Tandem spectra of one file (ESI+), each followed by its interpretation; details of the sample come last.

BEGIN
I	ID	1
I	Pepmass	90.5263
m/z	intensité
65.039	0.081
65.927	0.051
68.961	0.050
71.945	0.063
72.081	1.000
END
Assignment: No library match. No formula scored well. Retention 8.9 min.

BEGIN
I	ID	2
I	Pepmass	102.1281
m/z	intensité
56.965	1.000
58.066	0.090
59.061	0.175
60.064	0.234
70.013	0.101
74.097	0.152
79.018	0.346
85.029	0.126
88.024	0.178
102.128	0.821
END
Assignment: Tentative composition C6H16N+. Much of the strong signal is not assigned to this ion. Retention 8.9 min.

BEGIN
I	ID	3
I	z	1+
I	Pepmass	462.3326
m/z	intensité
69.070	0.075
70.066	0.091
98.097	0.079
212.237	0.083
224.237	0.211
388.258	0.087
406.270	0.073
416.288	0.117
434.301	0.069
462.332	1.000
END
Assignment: Tentative composition C26H44N3O4+. Retention 8.7 min.
Assigned peaks: 462.332: C26H44N3O4+ precursor; 434.301: C24H40N3O4+; 406.270: C22H36N3O4+; 224.237: C15H30N+; 212.237: C14H30N+; 98.097: C6H12N+; 70.066: C4H8N+; 69.070: C5H9+

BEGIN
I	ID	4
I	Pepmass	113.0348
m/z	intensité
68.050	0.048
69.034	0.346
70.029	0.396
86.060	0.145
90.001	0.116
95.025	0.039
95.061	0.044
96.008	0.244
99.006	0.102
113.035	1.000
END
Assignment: Tentatively Uracil, O=c1cc[nH]c(=O)[nH]1 (C4H4N2O2, [M+H]+). Retention 8.3 min.

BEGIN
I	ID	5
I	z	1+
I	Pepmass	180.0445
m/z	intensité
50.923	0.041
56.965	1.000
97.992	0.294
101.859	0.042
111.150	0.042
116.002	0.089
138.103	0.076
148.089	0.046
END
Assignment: Likely calcium adduct ion: CaC6H10N3O+. Retention 8.3 min.

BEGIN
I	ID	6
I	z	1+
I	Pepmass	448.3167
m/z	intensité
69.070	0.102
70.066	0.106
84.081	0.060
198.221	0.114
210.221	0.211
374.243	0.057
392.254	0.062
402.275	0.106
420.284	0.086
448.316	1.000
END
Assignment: Tentative composition C25H42N3O4+. Retention 8.4 min.
Assigned peaks: 448.316: C25H42N3O4+ precursor; 420.284: C23H38N3O4+; 402.275: C23H36N3O3+; 392.254: C21H34N3O4+; 374.243: C21H32N3O3+; 210.221: C14H28N+; 198.221: C13H28N+; 84.081: C5H10N+; 70.066: C4H8N+; 69.070: C5H9+

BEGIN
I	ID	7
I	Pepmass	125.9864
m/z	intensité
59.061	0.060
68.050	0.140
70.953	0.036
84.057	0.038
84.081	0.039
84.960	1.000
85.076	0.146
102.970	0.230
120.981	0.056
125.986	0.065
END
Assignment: Likely calcium adduct ion: CaC3H4NO2+. This scan alone may not settle the call. Retention 8.5 min.

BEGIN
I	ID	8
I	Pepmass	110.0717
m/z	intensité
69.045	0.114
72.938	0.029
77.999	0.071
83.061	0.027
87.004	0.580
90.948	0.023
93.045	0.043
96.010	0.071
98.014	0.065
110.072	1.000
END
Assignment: Ion C5H8N3+, likely [M+H]+ of C5H7N3; structure open. Retention 8.4 min.

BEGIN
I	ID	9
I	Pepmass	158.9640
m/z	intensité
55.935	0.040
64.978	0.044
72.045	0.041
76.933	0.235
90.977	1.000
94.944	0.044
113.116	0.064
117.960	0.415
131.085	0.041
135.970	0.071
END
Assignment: Reads as inorganic or metal-containing ion. Retention 8.7 min.

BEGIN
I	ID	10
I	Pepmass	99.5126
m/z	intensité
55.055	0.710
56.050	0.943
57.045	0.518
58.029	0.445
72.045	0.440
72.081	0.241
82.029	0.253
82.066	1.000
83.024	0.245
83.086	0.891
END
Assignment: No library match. No formula scored well. Retention 8.9 min.

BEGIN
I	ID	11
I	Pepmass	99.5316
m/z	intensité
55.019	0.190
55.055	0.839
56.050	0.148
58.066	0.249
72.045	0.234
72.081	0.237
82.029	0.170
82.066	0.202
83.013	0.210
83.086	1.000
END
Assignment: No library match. No formula scored well. Retention 8.4 min.

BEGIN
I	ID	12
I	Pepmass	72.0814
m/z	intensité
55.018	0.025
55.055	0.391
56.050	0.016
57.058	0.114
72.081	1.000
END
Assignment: Tentative composition C4H10N+. Retention 8.8 min.
Assigned peaks: 72.081: C4H10N+ precursor; 56.050: C3H6N+; 55.055: C4H7+

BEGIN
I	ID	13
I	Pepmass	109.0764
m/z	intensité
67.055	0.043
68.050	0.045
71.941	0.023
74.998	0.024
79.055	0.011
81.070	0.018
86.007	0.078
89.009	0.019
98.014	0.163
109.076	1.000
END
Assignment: Ion C6H9N2+, likely [M+H]+ of C6H8N2; structure open. Retention 8.5 min.

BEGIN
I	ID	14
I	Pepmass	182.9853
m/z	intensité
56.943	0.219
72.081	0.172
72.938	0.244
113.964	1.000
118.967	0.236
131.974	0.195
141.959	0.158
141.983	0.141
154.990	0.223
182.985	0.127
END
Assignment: Reads as inorganic or metal-containing ion. Retention 8.5 min.

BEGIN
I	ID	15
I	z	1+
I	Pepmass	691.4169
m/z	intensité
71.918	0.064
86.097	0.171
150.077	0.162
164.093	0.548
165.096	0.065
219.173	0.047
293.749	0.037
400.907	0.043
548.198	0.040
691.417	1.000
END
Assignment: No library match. No formula scored well. Small ions: 86.097 C5H12N+. Often a marker: 86.097 (leucine or isoleucine immonium); isomers are possible. Retention 8.8 min.

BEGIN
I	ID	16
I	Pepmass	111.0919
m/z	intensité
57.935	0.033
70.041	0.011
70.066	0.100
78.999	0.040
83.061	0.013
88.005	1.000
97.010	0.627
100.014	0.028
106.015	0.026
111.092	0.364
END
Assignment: Ion formula C6H11N2+; adduct and structure open. This scan alone may not settle the call. Much of the strong signal is not assigned to this ion. Retention 8.8 min.

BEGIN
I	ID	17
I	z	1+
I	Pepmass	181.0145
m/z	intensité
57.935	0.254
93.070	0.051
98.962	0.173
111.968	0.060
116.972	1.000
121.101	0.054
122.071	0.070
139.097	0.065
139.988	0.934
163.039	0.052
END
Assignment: Reads as inorganic or metal-containing ion. Retention 8.7 min.

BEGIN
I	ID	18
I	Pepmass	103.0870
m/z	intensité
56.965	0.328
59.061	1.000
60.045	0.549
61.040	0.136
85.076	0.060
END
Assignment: Ion C4H11N2O+, likely [M+H]+ of C4H10N2O; structure open. Retention 8.6 min.
Candidates for C4H10N2O [M+H]+, with the chance of each: 2,5-dimethyl-1,3,4-oxadiazolidine, CC1NNC(C)O1 (7%); N',N'-dimethylacetohydrazide, CC(=O)NN(C)C (4%); not listed (89%)
Assigned peaks: 85.076: C4H9N2+; 60.045: C2H6NO+; 59.061: C2H7N2+

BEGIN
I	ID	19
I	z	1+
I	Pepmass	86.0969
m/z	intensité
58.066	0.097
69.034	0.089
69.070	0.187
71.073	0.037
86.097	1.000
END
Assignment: Ion C5H12N+, likely [M+H]+ of C5H11N; structure open. Retention 8.6 min.
Candidates for C5H11N [M+H]+, with the chance of each: Piperidine, C1CCNCC1 (20%); 3-methylbutan-1-imine, CC(C)CC=N (10%); 2-methylbutan-1-imine, CCC(C)C=N (4%); not listed (66%)
Assigned peaks: 86.097: C5H12N+ precursor; 69.070: C5H9+; 58.066: C3H8N+

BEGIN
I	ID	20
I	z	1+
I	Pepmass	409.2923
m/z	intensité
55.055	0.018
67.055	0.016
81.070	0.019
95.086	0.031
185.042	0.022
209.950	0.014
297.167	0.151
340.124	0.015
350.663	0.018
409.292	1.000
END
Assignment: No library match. Candidate ion formulas, none certain: C28H41S+, score 0.09. Small ions: 95.086 C7H11+, 81.070 C6H9+, 67.055 C5H7+, 55.055 C4H7+. Retention 8.8 min.

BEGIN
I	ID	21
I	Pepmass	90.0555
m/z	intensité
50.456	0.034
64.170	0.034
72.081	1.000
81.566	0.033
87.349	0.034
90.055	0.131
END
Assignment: Ion formula C3H8NO2+; adduct and structure open. This scan alone may not settle the call. Much of the strong signal is not assigned to this ion. Retention 8.3 min.

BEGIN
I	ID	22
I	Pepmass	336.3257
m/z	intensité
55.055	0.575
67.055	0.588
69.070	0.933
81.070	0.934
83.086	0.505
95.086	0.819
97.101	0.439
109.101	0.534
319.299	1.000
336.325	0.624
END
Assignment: A weak lead: FA 22:2 amide, C22H41NO, [M+H]+. Retention 8.7 min.
Assigned peaks: 336.325: C22H42NO+ precursor; 319.299: C22H39O+; 109.101: C8H13+; 97.101: C7H13+; 95.086: C7H11+; 83.086: C6H11+; 81.070: C6H9+; 69.070: C5H9+; 67.055: C5H7+; 55.055: C4H7+

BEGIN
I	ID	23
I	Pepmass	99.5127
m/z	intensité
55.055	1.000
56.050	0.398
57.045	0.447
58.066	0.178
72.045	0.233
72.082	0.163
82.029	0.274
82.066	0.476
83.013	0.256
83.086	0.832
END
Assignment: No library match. No formula scored well. Retention 8.4 min.

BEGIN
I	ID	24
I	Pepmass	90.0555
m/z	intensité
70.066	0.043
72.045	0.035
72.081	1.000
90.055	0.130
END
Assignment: Ion formula C3H8NO2+; adduct and structure open. Much of the strong signal is not assigned to this ion. Retention 8.5 min.

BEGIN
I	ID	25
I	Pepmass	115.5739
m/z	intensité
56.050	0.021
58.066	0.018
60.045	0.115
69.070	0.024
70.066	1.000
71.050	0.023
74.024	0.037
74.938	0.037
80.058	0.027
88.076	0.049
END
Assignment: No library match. No formula scored well. Retention 8.6 min.

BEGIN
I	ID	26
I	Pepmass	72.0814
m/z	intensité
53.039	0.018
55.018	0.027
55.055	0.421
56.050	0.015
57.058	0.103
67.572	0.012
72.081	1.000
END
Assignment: Tentative composition C4H10N+. Retention 8.5 min.
Assigned peaks: 72.081: C4H10N+ precursor; 55.055: C4H7+

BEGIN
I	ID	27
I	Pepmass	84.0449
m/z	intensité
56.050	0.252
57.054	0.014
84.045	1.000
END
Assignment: Tentative composition C4H6NO+. Retention 8.5 min.
Assigned peaks: 84.045: C4H6NO+ precursor; 56.050: C3H6N+

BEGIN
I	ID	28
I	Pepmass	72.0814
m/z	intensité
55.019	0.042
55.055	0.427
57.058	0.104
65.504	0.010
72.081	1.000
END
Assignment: Tentative composition C4H10N+. Retention 8.6 min.
Assigned peaks: 72.081: C4H10N+ precursor; 55.055: C4H7+

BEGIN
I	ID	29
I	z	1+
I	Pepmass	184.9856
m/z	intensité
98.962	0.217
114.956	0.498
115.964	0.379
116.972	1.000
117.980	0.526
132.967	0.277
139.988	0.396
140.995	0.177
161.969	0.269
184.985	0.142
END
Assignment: Reads as inorganic or metal-containing ion. Retention 8.8 min.

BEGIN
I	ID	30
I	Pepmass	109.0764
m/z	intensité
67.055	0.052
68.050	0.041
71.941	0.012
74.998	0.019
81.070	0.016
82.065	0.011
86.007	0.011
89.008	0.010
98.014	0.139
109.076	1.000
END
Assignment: Ion C6H9N2+, likely [M+H]+ of C6H8N2; structure open. Retention 8.9 min.

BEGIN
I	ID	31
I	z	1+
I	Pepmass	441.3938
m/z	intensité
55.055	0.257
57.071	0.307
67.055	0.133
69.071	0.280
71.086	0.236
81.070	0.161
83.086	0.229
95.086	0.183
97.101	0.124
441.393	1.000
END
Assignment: A weak lead: MG 24:1, C27H52O4, [M+H]+. Retention 8.5 min.
Assigned peaks: 441.393: C27H53O4+ precursor; 97.101: C7H13+; 95.086: C7H11+; 83.086: C6H11+; 81.070: C6H9+; 71.086: C5H11+; 69.071: C5H9+; 67.055: C5H7+; 57.071: C4H9+; 55.055: C4H7+

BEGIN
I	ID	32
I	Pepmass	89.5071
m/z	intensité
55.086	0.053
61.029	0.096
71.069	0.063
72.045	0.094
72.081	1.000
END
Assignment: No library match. No formula scored well. Retention 8.4 min.

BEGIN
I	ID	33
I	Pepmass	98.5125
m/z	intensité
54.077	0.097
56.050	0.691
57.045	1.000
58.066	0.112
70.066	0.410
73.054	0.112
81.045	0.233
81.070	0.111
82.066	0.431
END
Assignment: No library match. No formula scored well. Retention 8.7 min.

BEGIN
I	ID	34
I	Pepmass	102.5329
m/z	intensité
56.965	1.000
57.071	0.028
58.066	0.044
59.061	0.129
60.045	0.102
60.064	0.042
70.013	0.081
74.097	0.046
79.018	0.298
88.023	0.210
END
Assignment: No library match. No formula scored well. Retention 8.6 min.

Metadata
MS platform: Q Exactive Plus
Study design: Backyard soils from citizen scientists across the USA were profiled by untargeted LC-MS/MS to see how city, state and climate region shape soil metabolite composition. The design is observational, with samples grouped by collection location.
State: OK
Method: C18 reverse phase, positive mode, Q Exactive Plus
Setting: city: McLoud
Extract: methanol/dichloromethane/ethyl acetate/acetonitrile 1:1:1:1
Material: backyard soil
Study: Universtiy of Oklahoma USA soils 2019
Tags: soil, citizen science
